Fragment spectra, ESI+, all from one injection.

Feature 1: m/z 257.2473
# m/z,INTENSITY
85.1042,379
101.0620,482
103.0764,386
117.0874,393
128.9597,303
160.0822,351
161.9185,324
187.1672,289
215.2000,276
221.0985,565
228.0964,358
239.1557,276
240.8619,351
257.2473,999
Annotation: C16H33O2+; most likely C16H32O2 as [M+H]+. No structure assigned. Some main peaks are unassigned, so the spectrum may be mixed. tR 325 s.

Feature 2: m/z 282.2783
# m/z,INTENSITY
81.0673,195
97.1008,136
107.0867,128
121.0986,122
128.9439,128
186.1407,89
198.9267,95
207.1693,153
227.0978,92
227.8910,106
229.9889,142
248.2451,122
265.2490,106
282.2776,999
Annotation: Composition C18H36NO+; not identified further. This scan alone may not settle the call. tR 334 s.

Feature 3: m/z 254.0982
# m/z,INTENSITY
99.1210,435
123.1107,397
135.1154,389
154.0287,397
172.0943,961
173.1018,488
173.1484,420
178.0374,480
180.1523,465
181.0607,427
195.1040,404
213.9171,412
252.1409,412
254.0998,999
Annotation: Composition C10H17NNaO5+; not identified further. Another ion of the same compound would help confirm this. Some main peaks are unassigned, so the spectrum may be mixed. tR 340 s.

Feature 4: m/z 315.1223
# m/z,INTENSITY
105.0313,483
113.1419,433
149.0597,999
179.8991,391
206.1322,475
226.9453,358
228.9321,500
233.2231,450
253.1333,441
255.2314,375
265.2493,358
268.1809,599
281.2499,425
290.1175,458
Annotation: Composition C18H19O5+; not identified further. This scan alone may not settle the call. Some main peaks are unassigned, so the spectrum may be mixed. tR 337 s.

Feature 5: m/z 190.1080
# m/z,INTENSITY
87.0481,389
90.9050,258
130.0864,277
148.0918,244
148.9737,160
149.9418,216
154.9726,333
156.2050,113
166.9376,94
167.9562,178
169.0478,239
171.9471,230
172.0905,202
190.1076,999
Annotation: Composition C8H16NO4+; not identified further. This scan alone may not settle the call. Some main peaks are unassigned, so the spectrum may be mixed. tR 333 s.

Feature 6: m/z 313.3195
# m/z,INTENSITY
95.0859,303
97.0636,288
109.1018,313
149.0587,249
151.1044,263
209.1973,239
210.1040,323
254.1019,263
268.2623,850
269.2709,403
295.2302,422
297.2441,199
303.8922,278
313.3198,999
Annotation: Tentative composition C19H41N2O+. This scan alone may not settle the call. tR 327 s.

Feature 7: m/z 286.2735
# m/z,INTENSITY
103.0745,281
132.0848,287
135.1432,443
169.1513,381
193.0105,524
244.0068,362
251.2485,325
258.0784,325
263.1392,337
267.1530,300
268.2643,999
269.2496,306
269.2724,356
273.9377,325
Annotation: Mass differences fit H2O to 268.2643. No confident formula. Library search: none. tR 321 s.

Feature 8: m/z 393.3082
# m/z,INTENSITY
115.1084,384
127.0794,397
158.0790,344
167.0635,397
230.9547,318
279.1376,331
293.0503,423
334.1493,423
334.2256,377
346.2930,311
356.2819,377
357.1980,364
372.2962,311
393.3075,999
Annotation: Tentative composition C21H42N2NaO3+. Another ion of the same compound would help confirm this. Some main peaks are unassigned, so the spectrum may be mixed. tR 324 s.

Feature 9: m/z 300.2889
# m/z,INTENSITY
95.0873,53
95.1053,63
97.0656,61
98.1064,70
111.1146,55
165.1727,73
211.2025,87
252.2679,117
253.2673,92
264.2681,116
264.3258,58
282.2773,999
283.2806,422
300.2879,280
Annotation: C18H38NO2+; most likely C18H37NO2 as [M+H]+. No structure assigned. tR 336 s.
Peaks: 97.0656 C6H9O+; 252.2679 C17H34N+ loss of CH4O2; 264.2681 C18H34N+ loss of 2 H2O; 282.2773 C18H36NO+ loss of H2O; 300.2879 C18H38NO2+ precursor

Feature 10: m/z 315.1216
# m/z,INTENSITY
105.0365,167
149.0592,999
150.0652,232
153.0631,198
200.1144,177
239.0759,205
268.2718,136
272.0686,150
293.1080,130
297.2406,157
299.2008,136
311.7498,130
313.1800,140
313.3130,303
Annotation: Composition C18H19O5+; not identified further. This scan alone may not settle the call. Some main peaks are unassigned, so the spectrum may be mixed. tR 334 s.

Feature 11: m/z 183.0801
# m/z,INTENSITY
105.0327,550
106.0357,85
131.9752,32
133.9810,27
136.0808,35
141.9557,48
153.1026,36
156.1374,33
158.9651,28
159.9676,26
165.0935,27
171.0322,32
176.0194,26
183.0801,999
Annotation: Likely Benzophenone, O=C(c1ccccc1)c1ccccc1 (C13H10O, [M+H]+). This scan alone may not settle the call. tR 312 s.
Peaks: 105.0327 C7H5O+ benzoyl; 183.0801 C13H11O+ precursor
Possible structures for C13H10O [M+H]+ (probability): 87% Benzophenone, O=C(c1ccccc1)c1ccccc1; 13% something else

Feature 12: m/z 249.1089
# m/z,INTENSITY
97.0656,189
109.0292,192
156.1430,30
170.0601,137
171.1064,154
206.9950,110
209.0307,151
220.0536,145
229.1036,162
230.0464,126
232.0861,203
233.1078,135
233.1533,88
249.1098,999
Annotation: Tentative composition C12H18NaO4+. Another ion of the same compound would help confirm this. tR 315 s.

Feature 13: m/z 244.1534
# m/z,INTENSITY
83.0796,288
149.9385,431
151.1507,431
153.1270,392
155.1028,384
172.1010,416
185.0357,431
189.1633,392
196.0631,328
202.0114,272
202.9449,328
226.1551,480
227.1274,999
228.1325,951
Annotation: Tentative composition C12H22NO4+. This scan alone may not settle the call. Some main peaks are unassigned, so the spectrum may be mixed. tR 318 s.

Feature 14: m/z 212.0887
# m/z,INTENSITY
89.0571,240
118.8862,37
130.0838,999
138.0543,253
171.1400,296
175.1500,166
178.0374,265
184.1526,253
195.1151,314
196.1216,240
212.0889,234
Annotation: Composition C8H15NNaO4+; not identified further. Another ion of the same compound would help confirm this. tR 335 s.

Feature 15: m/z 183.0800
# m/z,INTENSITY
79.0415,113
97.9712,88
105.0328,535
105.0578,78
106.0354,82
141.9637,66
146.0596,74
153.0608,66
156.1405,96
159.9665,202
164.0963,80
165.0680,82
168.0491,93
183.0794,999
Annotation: Tentative composition C13H11O+. tR 313 s.

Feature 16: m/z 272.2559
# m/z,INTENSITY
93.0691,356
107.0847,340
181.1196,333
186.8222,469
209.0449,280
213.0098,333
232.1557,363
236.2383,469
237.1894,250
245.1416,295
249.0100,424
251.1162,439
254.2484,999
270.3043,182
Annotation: Composition C16H34NO2+; not identified further. This scan alone may not settle the call. tR 302 s.

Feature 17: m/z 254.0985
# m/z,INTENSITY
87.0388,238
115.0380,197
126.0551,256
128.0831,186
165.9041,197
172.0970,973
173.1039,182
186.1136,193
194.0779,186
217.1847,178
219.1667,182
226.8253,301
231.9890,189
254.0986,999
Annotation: C10H17NNaO5+; most likely C10H17NO5 as [M+Na]+. No structure assigned. Class: Carboxylic acids and derivatives. Another ion of the same compound would help confirm this. tR 339 s.
Peaks: 115.0380 C5H7O3+; 126.0551 C6H8NO2+; 172.0970 C8H14NO3+ loss of C2H3NaO2; 186.1136 C9H16NO3+ loss of CHNaO2; 194.0779 C8H13NNaO3+ loss of C2H4O2; 254.0986 C10H17NNaO5+ precursor

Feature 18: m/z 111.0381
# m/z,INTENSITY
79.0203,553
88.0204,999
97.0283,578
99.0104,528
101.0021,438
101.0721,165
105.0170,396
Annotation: No confident formula. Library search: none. tR 342 s.

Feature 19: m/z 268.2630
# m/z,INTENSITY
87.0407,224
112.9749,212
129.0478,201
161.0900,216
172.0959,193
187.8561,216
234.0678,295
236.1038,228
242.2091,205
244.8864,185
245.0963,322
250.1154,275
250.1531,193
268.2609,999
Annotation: Tentative composition C17H34NO+. This scan alone may not settle the call. Some main peaks are unassigned, so the spectrum may be mixed. tR 323 s.

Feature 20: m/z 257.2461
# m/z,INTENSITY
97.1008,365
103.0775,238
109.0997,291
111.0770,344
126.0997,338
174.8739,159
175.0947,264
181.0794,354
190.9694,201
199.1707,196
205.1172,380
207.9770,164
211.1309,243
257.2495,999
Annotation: Tentative composition C16H33O2+. This scan alone may not settle the call. Some main peaks are unassigned, so the spectrum may be mixed. tR 340 s.

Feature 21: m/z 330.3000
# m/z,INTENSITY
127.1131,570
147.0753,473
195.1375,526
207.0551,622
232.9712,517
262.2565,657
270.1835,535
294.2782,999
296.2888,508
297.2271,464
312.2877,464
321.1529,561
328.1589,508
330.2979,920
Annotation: Tentative composition C19H40NO3+. Some main peaks are unassigned, so the spectrum may be mixed. tR 315 s.

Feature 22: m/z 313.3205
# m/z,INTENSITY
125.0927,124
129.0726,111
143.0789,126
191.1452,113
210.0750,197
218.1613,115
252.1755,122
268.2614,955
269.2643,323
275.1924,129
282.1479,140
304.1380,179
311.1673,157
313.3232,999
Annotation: Tentative composition C19H41N2O+. This scan alone may not settle the call. tR 325 s.

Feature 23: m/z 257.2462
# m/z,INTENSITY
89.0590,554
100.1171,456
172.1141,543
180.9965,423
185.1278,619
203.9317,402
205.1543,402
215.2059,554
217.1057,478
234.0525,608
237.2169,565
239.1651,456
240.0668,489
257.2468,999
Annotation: Tentative composition C16H33O2+. This scan alone may not settle the call. Some main peaks are unassigned, so the spectrum may be mixed. tR 316 s.

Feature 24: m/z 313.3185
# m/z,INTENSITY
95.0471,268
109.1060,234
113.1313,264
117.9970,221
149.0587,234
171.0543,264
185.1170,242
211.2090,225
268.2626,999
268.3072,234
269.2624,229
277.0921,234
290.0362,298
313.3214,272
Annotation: Tentative composition C19H41N2O+. This scan alone may not settle the call. Some main peaks are unassigned, so the spectrum may be mixed. tR 329 s.

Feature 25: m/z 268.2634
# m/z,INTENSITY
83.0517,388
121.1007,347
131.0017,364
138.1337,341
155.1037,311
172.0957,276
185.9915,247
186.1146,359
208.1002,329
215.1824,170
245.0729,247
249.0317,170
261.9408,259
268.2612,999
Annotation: Tentative composition C17H34NO+. This scan alone may not settle the call. Some main peaks are unassigned, so the spectrum may be mixed. tR 325 s.

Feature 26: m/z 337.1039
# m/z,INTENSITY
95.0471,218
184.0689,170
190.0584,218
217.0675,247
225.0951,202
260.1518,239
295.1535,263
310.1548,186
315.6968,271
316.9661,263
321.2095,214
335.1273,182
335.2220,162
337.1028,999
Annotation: Composition C18H18NaO5+; not identified further. Another ion of the same compound would help confirm this. Some main peaks are unassigned, so the spectrum may be mixed. tR 333 s.

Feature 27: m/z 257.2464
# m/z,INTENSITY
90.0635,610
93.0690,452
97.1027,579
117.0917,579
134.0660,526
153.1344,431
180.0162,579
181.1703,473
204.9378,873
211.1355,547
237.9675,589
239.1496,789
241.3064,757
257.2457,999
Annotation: Tentative composition C16H33O2+. This scan alone may not settle the call. Some main peaks are unassigned, so the spectrum may be mixed. tR 332 s.

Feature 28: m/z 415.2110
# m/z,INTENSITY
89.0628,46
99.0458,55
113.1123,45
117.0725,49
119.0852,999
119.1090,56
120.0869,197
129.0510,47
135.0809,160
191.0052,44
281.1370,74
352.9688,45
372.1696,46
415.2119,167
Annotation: C24H31O6+; most likely C24H30O6 as [M+H]+. No structure assigned. tR 323 s.
Peaks: 119.0852 C9H11+; 135.0809 C9H11O+; 281.1370 C15H21O5+; 415.2119 C24H31O6+ precursor

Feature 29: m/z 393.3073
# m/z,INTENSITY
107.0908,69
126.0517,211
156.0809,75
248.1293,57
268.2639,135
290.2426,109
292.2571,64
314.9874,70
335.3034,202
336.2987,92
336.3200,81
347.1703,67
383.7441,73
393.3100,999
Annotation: Tentative composition C21H42N2NaO3+. Another ion of the same compound would help confirm this. tR 320 s.

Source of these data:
Organism or sample type: Homo sapiens
MS platform: maXis
Study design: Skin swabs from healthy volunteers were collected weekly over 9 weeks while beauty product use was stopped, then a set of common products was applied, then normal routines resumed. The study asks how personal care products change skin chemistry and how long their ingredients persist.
Time: week 0
Treatment: personal products before study
Method: C18 positive ESI, maXis Q-TOF
Material: skin swab, Foot
Clinical group: healthy
Study: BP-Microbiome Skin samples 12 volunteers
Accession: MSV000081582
